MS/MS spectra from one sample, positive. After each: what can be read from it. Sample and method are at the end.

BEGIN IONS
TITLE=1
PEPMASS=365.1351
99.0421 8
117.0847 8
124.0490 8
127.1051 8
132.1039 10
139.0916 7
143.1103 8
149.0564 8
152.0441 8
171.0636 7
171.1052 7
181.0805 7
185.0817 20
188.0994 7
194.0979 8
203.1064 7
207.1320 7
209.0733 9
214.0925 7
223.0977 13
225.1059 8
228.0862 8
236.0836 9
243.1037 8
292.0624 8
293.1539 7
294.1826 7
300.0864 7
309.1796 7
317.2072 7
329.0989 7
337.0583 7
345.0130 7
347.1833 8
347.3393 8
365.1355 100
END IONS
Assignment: Ion formula probably C20H22NaO5+. Another ion of the same compound would help confirm this. RT = 1.9 min

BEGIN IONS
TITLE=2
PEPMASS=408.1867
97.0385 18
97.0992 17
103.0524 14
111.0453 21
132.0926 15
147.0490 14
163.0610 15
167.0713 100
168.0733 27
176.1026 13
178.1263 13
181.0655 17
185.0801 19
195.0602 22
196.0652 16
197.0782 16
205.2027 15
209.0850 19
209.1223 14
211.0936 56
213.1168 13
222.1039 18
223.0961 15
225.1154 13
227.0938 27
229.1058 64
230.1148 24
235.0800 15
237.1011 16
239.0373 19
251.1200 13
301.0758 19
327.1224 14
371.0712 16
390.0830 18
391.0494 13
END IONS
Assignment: Ion formula probably C17H30NO10+. RT = 1.8 min

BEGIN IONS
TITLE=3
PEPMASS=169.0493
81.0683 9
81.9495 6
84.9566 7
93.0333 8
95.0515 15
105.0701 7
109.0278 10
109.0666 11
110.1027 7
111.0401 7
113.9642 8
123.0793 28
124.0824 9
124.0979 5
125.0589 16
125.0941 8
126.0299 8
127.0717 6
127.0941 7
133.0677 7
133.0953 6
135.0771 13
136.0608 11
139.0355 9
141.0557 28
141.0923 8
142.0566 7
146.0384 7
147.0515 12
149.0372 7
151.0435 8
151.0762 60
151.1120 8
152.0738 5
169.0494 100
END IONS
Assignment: Ion formula probably C8H9O4+. RT = 2.0 min

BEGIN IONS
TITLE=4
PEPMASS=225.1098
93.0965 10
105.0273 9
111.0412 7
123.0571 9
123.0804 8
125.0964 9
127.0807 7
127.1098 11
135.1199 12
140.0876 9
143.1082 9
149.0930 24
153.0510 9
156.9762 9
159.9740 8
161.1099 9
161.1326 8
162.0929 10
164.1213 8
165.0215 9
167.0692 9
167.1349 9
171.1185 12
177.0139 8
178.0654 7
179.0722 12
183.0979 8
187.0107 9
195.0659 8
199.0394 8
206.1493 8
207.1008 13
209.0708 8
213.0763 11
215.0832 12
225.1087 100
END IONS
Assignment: Ion formula probably C10H18NaO4+. RT = 1.9 min

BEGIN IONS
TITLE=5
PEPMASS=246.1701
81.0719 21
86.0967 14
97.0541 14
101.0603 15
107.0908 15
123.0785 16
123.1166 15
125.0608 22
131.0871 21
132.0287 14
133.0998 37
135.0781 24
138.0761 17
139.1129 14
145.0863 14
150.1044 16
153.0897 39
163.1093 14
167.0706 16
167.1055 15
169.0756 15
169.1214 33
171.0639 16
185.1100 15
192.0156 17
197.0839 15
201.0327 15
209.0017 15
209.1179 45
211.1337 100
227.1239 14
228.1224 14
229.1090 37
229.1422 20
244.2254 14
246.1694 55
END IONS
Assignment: Ion formula probably C12H24NO4+. A better scan would help confirm this. RT = 2.1 min

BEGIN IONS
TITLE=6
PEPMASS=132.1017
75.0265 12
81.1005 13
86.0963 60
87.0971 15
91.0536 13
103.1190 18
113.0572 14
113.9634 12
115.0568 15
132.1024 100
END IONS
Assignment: C6H14NO2+; most likely C6H13NO2 as [M+H]+. No structure assigned. RT = 2.0 min

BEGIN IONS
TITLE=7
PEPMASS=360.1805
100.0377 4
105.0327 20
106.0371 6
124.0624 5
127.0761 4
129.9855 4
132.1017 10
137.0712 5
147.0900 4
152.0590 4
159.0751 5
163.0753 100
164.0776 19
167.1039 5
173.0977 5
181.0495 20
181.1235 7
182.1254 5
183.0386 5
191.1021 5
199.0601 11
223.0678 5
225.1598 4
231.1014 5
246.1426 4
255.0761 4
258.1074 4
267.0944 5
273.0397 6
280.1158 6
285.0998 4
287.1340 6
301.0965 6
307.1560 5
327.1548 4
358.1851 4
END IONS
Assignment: Ion formula probably C20H26NO5+. RT = 2.0 min.
Peak assignments: 105.0327 = C7H5O+ | 127.0761 = C7H11O2+ | 132.1017 = C6H14NO2+ | 163.0753 = C10H11O2+ | 181.0495 = C9H9O4+ | 181.1235 = C11H17O2+ | 199.0601 = C9H11O5+ | 231.1014 = C14H15O3+
Structure candidates for C20H22O5 [M+NH4]+, most likely first: Di(propylene glycol) dibenzoate, CC(COCC(C)OC(=O)c1ccccc1)OC(=O)c1ccccc1, p=0.21 | 2-(2-benzoyloxypropoxy)propyl benzoate, CC(COC(=O)c1ccccc1)OCC(C)OC(=O)c1ccccc1, p=0.03 | not listed, p=0.76

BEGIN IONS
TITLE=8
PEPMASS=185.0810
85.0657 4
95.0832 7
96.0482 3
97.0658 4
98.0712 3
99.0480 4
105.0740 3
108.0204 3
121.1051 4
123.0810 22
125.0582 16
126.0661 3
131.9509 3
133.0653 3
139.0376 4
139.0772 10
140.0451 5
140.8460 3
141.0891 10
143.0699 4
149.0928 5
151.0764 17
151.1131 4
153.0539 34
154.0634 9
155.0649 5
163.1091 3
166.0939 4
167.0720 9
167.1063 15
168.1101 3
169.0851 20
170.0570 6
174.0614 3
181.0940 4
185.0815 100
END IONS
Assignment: C9H13O4+; most likely C9H12O4 as [M+H]+. No structure assigned. RT = 2.2 min

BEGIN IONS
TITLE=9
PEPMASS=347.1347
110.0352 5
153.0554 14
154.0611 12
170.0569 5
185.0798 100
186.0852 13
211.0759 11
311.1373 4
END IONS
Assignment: C15H23O9+; most likely C15H22O9 as [M+H]+. No structure assigned. RT = 2.1 min.
Peak assignments: 153.0554 = C8H9O3+ | 185.0798 = C9H13O4+ | 211.0759 = C14H11O2+

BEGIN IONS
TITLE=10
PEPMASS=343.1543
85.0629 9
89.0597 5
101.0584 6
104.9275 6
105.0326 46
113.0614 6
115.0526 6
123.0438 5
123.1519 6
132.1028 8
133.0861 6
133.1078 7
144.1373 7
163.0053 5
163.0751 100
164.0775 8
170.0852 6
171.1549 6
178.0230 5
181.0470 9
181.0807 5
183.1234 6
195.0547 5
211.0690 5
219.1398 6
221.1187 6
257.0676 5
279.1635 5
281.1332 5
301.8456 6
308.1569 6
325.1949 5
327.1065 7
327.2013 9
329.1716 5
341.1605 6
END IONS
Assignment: Likely Di(propylene glycol) dibenzoate, CC(COCC(C)OC(=O)c1ccccc1)OC(=O)c1ccccc1 or a close isomer (C20H22O5, [M+H]+). Likely class: Benzene and substituted derivatives. RT = 2.0 min.
Peak assignments: 105.0326 = C7H5O+ | 123.0438 = C7H7O2+ | 163.0751 = C10H11O2+
Structure candidates for C20H22O5 [M+H]+, most likely first: Di(propylene glycol) dibenzoate, CC(COCC(C)OC(=O)c1ccccc1)OC(=O)c1ccccc1, p=0.43 | 2-(2-benzoyloxypropoxy)propyl benzoate, CC(COC(=O)c1ccccc1)OCC(C)OC(=O)c1ccccc1, p=0.13 | 3-(3-benzoyloxypropoxy)propyl benzoate, O=C(OCCCOCCCOC(=O)c1ccccc1)c1ccccc1, p=0.07 | not listed, p=0.37

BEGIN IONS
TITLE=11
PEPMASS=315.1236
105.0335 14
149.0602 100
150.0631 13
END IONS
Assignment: C18H19O5+; most likely C18H18O5 as [M+H]+. No structure assigned. A better scan would help confirm this. RT = 2.0 min.
Peak assignments: 105.0335 = C7H5O+ | 149.0602 = C9H9O2+
Structure candidates for C18H18O5 [M+H]+, most likely first: Diethylene glycol dibenzoate, O=C(OCCOCCOC(=O)c1ccccc1)c1ccccc1, p=0.15 | not listed, p=0.85

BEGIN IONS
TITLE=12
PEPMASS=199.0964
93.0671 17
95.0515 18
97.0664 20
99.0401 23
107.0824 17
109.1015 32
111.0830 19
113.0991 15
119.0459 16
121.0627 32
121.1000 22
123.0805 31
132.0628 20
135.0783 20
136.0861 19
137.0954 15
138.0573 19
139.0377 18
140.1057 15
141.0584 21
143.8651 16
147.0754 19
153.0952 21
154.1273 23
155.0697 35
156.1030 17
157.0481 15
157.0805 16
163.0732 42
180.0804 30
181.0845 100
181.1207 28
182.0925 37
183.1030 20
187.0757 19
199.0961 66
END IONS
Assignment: Composition C10H15O4+; not identified further. A better scan would help confirm this. RT = 2.1 min

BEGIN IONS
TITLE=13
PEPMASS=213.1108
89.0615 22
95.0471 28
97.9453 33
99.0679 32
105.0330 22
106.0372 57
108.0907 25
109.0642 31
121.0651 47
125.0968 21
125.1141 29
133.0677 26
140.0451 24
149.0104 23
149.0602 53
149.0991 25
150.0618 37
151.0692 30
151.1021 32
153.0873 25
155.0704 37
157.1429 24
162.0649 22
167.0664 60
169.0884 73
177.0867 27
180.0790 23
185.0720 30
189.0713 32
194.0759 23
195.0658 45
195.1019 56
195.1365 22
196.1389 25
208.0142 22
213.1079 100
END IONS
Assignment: Small ions: 140.0451 C5H6N3O2+, 121.0651 C8H9O+. RT = 1.8 min

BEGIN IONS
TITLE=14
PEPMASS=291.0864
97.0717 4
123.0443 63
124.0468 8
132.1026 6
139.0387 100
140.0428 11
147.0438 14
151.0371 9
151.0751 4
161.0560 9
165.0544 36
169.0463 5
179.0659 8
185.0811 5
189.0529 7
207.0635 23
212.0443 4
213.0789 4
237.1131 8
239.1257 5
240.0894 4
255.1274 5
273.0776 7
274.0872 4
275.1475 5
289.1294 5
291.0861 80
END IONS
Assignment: [M+H]+ of C15H14O6; a weak lead is epicatechin, Oc1cc(O)c2c(c1)OC(c1ccc(O)c(O)c1)C(O)C2 or something close to it. A better scan would help confirm this. RT = 2.1 min.
Peak assignments: 123.0443 = C7H7O2+ | 139.0387 = C7H7O3+ | 147.0438 = C9H7O2+ | 151.0751 = C9H11O2+ | 165.0544 = C9H9O3+ | 291.0861 = precursor
Structure candidates for C15H14O6 [M+H]+, most likely first: epicatechin, Oc1cc(O)c2c(c1)OC(c1ccc(O)c(O)c1)C(O)C2, p=0.21 | not listed, p=0.79

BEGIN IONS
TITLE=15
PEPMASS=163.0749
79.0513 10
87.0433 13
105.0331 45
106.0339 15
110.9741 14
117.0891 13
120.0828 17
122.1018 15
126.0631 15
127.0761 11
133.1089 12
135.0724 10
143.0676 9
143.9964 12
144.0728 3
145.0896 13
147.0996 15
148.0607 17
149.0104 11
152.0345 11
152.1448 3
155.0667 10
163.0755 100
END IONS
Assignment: Ion formula probably C10H11O2+. A better scan would help confirm this. Some main peaks are unassigned, so the spectrum may be mixed. RT = 2.2 min

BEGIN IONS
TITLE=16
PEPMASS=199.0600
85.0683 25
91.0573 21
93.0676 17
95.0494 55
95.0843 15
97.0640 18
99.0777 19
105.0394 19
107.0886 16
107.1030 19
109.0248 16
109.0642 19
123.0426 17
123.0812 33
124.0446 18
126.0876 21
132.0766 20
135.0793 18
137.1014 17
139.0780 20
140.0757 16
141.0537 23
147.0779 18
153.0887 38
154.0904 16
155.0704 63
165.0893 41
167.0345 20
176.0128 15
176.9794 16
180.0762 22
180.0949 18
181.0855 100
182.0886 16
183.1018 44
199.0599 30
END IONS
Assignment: Ion formula probably C9H11O5+. Some main peaks are unassigned, so the spectrum may be mixed. RT = 1.9 min

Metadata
Organism: Homo sapiens
Mass spectrometer: maXis
Study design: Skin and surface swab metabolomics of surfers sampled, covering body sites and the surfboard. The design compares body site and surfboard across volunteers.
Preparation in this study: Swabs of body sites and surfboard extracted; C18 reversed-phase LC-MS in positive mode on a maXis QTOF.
Material: skin swab: Hand
Method: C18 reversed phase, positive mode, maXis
Title: Surferbiome Ireland
